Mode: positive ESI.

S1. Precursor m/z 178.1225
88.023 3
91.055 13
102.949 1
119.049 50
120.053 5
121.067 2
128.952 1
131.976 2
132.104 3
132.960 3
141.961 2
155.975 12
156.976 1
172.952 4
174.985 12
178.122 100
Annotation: Ion formula probably C11H16NO+. Retention time: 0.2 min.
Peak formulas, by exact mass: m/z 91.055 C7H7+ loss of C4H9NO; m/z 119.049 C8H7O+ loss of C3H9N; m/z 121.067 C8H9O+ loss of C3H7N; m/z 178.122 precursor

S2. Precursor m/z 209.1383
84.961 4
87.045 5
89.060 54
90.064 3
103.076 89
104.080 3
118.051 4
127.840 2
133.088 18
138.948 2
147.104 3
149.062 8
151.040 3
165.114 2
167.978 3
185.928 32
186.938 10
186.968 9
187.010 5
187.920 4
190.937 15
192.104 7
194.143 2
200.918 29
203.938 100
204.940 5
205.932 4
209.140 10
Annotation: Ion formula C9H21O5+; adduct and structure open. Some main peaks are unassigned, so the spectrum may be mixed. Retention time: 0.3 min.

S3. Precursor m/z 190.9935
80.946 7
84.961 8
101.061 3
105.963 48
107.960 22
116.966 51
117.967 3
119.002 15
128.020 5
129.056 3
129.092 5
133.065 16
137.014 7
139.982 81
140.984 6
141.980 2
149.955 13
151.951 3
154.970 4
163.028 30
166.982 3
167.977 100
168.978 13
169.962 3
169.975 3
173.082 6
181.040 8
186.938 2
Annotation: Reads as inorganic or metal-containing ion. Retention time: 0.3 min.

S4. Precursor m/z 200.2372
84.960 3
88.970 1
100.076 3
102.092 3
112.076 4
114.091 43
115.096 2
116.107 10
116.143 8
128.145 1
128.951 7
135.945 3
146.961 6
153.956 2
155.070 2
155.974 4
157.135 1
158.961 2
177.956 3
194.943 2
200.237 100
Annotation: Ion formula probably C13H30N+. Retention time: 0.3 min.

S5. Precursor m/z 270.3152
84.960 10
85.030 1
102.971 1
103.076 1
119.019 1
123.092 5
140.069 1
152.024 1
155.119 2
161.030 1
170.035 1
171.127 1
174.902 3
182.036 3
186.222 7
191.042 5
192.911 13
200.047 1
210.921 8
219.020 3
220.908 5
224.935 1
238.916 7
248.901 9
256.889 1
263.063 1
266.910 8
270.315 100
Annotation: Ion formula C18H40N+; adduct and structure open. This scan alone may not settle the call. Retention time: 0.3 min.

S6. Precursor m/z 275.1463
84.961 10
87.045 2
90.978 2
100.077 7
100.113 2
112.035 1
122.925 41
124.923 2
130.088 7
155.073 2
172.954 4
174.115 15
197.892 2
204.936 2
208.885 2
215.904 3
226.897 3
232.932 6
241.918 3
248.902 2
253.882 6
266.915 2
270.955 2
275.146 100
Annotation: Ion formula C11H24NaO6+; adduct and structure open. This ion alone may not settle the call. Retention time: 0.3 min.

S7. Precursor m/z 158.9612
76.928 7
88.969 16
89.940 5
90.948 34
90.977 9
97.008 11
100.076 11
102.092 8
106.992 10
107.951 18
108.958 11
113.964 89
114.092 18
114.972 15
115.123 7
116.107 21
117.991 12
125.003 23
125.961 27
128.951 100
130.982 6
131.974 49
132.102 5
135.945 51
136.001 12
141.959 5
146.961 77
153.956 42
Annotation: Reads as inorganic or metal-containing ion. Retention time: 0.3 min.

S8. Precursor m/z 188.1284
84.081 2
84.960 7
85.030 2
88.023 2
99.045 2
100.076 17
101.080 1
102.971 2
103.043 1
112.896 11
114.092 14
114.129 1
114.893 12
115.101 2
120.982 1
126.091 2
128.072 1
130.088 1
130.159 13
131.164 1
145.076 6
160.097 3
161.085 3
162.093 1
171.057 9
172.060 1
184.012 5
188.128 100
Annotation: Ion formula probably C9H18NO3+. Retention time: 0.3 min.

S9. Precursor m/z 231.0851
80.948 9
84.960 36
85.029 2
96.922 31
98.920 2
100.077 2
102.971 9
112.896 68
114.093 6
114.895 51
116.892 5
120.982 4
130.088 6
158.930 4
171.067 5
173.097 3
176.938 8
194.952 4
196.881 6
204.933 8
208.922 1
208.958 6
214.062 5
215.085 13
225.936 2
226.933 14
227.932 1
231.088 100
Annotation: Ion formula probably C9H12N4NaO2+. The call may need more than this one scan. Some main peaks are unassigned, so the spectrum may be mixed. Retention time: 0.3 min.

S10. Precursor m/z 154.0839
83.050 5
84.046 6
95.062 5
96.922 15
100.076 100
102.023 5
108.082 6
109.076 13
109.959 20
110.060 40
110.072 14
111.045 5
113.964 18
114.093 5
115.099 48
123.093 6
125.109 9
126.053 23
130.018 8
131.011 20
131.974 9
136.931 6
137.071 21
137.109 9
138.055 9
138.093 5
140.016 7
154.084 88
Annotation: Ion formula probably C6H13NNaO2+. Retention time: 0.3 min.
Peak formulas, by exact mass: m/z 83.050 C5H7O+ loss of CH6NNaO; m/z 84.046 C4H6NO+ loss of C2H7NaO; m/z 100.076 C5H10NO+ loss of CH3NaO; m/z 114.093 C6H12NO+ loss of HNaO; m/z 126.053 C4H9NNaO2+ loss of C2H4; m/z 154.084 precursor

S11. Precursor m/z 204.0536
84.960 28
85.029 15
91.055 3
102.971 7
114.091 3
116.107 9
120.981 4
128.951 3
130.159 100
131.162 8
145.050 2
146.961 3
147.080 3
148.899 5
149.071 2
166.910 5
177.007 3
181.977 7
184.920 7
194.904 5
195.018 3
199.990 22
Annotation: Ion formula C8H11KN3O+; adduct and structure open. This ion alone may not settle the call. Some main peaks are unassigned, so the spectrum may be mixed. Retention time: 0.3 min.

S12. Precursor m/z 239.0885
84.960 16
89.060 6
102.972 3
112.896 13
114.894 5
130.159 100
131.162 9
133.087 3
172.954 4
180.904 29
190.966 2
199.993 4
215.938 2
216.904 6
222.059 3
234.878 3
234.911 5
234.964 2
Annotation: Ion formula C10H16NaO5+; adduct and structure open. This ion alone may not settle the call. Some main peaks are unassigned, so the spectrum may be mixed. Retention time: 0.4 min.

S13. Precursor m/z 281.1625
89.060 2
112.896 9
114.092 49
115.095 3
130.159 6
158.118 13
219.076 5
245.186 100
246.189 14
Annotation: Mass differences fit HCl to 245.186. Small ions: 130.159 C8H20N+. Retention time: 0.4 min.

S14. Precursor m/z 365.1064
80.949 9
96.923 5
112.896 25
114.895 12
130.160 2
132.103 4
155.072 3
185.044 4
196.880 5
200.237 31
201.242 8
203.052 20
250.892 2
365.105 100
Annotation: Ion formula probably C12H22NaO11+. Retention time: 0.4 min.

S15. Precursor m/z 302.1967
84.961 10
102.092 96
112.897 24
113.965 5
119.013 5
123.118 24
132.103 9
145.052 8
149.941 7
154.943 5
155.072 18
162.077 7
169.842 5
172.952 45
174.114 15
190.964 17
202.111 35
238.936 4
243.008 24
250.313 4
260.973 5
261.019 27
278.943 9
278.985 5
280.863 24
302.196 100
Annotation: Ion formula C15H28NO5+; adduct and structure open. This scan alone may not settle the call. Retention time: 0.4 min.

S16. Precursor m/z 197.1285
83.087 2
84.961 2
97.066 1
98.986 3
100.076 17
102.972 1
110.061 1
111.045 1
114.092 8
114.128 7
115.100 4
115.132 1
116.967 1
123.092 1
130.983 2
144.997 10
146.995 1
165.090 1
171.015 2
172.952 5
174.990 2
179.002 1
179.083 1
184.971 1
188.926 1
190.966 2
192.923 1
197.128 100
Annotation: Ion formula probably C10H17N2O2+. Retention time: 0.4 min.
Peak formulas, by exact mass: m/z 83.087 C6H11+; m/z 100.076 C5H10NO+ loss of C5H7NO; m/z 111.045 C6H7O2+ loss of C4H10N2; m/z 114.092 C6H12NO+ loss of C4H5NO; m/z 114.128 C7H16N+ loss of C3HNO2; m/z 197.128 precursor

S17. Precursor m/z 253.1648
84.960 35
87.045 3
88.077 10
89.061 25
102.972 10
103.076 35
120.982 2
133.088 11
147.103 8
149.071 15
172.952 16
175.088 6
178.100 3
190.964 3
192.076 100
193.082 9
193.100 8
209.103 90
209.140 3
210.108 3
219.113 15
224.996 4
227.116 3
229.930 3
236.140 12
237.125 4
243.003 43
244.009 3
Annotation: Likely formula C11H24O6 ([M+H]+, ion C11H25O6+). Some main peaks are unassigned, so the spectrum may be mixed. Retention time: 0.4 min.

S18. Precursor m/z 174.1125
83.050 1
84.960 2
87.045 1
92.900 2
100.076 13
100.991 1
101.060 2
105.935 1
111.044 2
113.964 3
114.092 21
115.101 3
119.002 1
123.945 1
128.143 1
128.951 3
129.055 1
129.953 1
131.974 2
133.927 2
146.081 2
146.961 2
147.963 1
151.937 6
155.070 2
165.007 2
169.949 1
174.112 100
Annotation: Likely formula C8H15NO3 ([M+H]+, ion C8H16NO3+). Retention time: 0.4 min.
Peak formulas, by exact mass: m/z 83.050 C5H7O+ loss of C3H9NO2; m/z 87.045 C4H7O2+ loss of C4H9NO; m/z 100.076 C5H10NO+ loss of C3H6O2; m/z 101.060 C5H9O2+ loss of C3H7NO; m/z 111.044 C6H7O2+ loss of C2H9NO; m/z 114.092 C6H12NO+ loss of C2H4O2; m/z 129.055 C6H9O3+ loss of C2H7N; m/z 146.081 C6H12NO3+ loss of C2H4; m/z 174.112 precursor

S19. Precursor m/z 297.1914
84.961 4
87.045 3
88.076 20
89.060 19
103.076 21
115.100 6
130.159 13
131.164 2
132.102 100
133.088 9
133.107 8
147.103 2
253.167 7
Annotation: Ion formula probably C13H29O7+. Some main peaks are unassigned, so the spectrum may be mixed. Retention time: 0.4 min.

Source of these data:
Species: Homo sapiens
Mass spectrometer: Q Exactive
Study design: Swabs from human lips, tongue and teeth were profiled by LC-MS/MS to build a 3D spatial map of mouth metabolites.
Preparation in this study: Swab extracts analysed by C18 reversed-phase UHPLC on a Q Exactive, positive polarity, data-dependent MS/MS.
Method: C18 RP-UHPLC, Q Exactive, positive mode
Material: mouth swab
Study: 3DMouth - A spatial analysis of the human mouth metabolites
